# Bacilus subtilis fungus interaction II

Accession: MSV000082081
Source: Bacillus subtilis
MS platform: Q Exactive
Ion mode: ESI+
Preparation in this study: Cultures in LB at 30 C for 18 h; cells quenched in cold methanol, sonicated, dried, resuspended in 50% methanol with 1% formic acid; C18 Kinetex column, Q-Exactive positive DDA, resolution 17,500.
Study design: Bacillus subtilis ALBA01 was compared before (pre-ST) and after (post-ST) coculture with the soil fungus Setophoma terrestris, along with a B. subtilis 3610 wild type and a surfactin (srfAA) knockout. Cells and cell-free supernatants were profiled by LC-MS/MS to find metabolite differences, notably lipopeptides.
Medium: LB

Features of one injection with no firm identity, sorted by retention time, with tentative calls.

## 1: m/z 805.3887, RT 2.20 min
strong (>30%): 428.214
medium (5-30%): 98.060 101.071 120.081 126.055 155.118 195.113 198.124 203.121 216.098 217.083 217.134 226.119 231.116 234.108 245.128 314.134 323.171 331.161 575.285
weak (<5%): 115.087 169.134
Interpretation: Peaks explained: 226.119 C10H16N3O3+, 216.098 C8H14N3O4+, 203.121 C9H19N2OS+, 155.118 C8H15N2O+, 126.055 C6H8NO2+, 120.081 C8H10N+. Likely formula C37H56N8O10S ([M+H]+, ion C37H57N8O10S+). Estimated probability 0.88.

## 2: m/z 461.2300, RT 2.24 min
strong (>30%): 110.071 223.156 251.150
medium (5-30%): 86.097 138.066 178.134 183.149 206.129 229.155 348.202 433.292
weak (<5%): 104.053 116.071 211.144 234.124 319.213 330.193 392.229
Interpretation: Small ions: 138.066 C6H8N3O+, 110.071 C5H8N3+, 86.097 C5H12N+. Tentative formulas, best first: C25H29N6O3+ 0.20.

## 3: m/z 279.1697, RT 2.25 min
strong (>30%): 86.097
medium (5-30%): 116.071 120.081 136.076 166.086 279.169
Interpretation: Fragments: 166.086 C9H12NO2+, 120.081 C8H10N+, 86.097 C5H12N+. [M+H]+ of C15H22N2O3; a weak lead is H-Leu-Phe-OH, CC(C)CC(N)C(=O)NC(Cc1ccccc1)C(=O)O or something close to it. Estimated probability 0.51.
Structure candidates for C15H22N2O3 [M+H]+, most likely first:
  H-Leu-Phe-OH, CC(C)CC(N)C(=O)NC(Cc1ccccc1)C(=O)O: 0.51
  H-Ile-Phe, CCC(C)C(N)C(=O)NC(Cc1ccccc1)C(=O)O: 0.06
  not listed: 0.43

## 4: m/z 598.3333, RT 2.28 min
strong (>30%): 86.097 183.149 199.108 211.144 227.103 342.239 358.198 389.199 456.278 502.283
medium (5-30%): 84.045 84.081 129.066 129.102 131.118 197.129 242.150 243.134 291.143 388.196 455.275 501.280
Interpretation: Likely formula C28H45N7O6 ([M+Na]+, ion C28H45N7NaO6+). This scan alone may not settle the call. Estimated probability 0.87.
Structure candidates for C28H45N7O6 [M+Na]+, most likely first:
  CC(C)CC(NC(=O)C1CCCN1C(=O)C(CC(C)C)NC(=O)C(N)Cc1cnc[nH]1)C(=O)N1CCCC1C(=O)O: 0.30
  CCC(C)C(NC(=O)C1CCCN1C(=O)C(NC(=O)C(N)Cc1cnc[nH]1)C(C)CC)C(=O)N1CCCC1C(=O)O (in silico): 0.03
  not listed: 0.67

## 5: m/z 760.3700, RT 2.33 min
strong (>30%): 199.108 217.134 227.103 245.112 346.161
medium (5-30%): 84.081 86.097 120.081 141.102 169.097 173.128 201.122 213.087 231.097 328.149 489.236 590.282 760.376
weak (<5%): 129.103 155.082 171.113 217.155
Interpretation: Small ions: 120.081 C8H10N+, 86.097 C5H12N+, 84.081 C5H10N+.

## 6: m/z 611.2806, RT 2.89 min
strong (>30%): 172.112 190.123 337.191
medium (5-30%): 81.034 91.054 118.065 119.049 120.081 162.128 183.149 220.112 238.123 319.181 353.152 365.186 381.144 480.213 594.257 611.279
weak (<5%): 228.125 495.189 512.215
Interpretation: Small ions: 172.112 C12H14N+, 162.128 C11H16N+, 120.081 C8H10N+, 118.065 C8H8N+, 91.054 C7H7+. Tentative formulas, best first: C29H43N2O12+ 0.50.

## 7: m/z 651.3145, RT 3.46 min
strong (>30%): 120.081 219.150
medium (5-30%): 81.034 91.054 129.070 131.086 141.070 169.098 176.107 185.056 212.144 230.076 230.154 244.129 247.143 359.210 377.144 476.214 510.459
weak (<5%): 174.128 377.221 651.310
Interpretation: Small ions: 141.070 C11H9+, 131.086 C10H11+, 129.070 C10H9+, 120.081 C8H10N+, 81.034 C5H5O+.

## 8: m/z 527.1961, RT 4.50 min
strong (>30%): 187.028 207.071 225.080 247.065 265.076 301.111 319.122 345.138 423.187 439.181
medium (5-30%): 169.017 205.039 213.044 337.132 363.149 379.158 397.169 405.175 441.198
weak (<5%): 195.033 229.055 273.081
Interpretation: Tentative formulas, best first: C25H37O8P2+ 0.60. Top candidate: [M+H]+ of C25H36O8P2. If C25H37O8P2+: main product ions: 345.138 C16H27O4P2+, 319.122 C14H25O4P2+.

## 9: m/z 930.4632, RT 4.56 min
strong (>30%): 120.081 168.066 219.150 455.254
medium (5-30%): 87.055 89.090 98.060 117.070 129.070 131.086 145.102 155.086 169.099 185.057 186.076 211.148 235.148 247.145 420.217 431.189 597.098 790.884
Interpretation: Small ions: 155.086 C12H11+, 129.070 C10H9+, 120.081 C8H10N+, 98.060 C5H8NO+, 87.055 C3H7N2O+.

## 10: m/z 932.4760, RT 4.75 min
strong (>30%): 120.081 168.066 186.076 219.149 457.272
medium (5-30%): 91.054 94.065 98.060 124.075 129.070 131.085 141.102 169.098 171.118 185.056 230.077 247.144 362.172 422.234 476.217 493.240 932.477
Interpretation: Small ions: 168.066 C8H10NO3+, 141.102 C7H13N2O+, 131.085 C10H11+, 120.081 C8H10N+, 98.060 C5H8NO+.

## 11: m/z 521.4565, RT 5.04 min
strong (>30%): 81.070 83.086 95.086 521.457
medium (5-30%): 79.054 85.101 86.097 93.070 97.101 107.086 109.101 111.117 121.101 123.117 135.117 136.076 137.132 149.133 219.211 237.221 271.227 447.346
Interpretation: Small ions: 109.101 C8H13+, 97.101 C7H13+, 95.086 C7H11+, 83.086 C6H11+, 81.070 C6H9+.

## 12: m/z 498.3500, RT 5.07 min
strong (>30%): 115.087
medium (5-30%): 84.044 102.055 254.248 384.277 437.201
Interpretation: Small ions: 115.087 C5H11N2O+, 102.055 C4H8NO2+, 84.044 C4H6NO+.

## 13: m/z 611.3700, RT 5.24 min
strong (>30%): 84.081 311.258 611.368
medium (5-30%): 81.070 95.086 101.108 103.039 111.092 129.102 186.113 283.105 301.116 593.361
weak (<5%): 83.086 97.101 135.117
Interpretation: Assigned ions: 311.258 C19H35O3+, 283.105 C9H20N2O6P+, 186.113 C9H16NO3+, 129.102 C6H13N2O+, 84.081 C5H10N+, 81.070 C6H9+. Likely formula C28H55N2O10P ([M+H]+, ion C28H56N2O10P+). Estimated probability 0.71.
Structure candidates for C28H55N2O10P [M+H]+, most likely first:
  CCCCCCC=CCCCCCCCC(=O)OCC(O)COP(=O)(O)OCC(O)COC(=O)C(N)CCCCN (in silico): 0.08
  CCCCCCC=CCCCCCCCC(=O)OC(CO)COP(=O)(O)OCC(O)COC(=O)C(N)CCCCN (in silico): 0.04
  not listed: 0.88

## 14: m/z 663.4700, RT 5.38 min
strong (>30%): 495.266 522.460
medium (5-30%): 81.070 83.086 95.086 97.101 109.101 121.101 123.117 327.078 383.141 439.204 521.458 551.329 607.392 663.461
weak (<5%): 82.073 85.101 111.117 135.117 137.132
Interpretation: Small ions: 109.101 C8H13+, 97.101 C7H13+, 95.086 C7H11+, 83.086 C6H11+, 81.070 C6H9+.

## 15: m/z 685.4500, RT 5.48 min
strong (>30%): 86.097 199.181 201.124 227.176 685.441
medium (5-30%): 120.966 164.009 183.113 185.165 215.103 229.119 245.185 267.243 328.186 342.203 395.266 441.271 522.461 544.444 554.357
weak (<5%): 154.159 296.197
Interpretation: Small ions: 86.097 C5H12N+.
